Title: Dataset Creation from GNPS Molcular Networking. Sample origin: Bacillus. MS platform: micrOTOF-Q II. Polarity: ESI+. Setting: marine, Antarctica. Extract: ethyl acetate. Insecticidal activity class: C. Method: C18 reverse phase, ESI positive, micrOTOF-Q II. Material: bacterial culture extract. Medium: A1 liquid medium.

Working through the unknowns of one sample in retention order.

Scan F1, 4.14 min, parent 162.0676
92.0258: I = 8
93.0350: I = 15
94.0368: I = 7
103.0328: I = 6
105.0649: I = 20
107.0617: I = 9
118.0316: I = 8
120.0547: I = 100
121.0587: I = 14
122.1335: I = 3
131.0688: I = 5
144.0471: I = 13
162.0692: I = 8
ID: Ion C8H8N3O+, likely [M+H]+ of C8H7N3O; structure open. A better scan would help confirm this. (p = 0.83).
Peak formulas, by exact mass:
  m/z 93.0350 C6H5O+ loss of C2H3N3
  m/z 107.0617 C6H7N2+ loss of C2HNO
  m/z 120.0547 C6H6N3+ loss of C2H2O

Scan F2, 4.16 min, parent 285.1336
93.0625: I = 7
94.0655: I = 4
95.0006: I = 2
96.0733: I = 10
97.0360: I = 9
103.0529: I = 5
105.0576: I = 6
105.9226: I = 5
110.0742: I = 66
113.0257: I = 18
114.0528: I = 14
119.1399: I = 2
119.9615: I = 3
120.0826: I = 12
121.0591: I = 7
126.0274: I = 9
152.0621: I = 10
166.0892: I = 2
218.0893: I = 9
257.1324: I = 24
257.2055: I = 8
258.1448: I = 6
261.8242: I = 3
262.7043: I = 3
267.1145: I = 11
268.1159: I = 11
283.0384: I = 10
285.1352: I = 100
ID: Tentative composition C15H17N4O2+. A better scan would help confirm this.

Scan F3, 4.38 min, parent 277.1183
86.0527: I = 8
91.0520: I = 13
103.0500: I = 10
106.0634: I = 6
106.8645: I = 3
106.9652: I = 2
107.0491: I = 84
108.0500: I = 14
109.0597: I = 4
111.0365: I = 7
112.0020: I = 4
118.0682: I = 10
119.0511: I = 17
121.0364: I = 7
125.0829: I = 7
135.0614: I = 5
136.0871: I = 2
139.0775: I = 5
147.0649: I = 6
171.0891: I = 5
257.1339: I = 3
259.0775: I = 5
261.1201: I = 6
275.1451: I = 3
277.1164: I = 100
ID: Tentative composition C14H17N2O4+. (p = 0.68).
Peak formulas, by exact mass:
  m/z 91.0520 C7H7+
  m/z 103.0500 C3H7N2O2+
  m/z 106.0634 C7H8N+
  m/z 107.0491 C7H7O+
  m/z 109.0597 C2H9N2O3+
  m/z 112.0020 C4H2NO3+
  m/z 147.0649 C6H11O4+
  m/z 171.0891 C11H11N2+
  m/z 277.1164 precursor
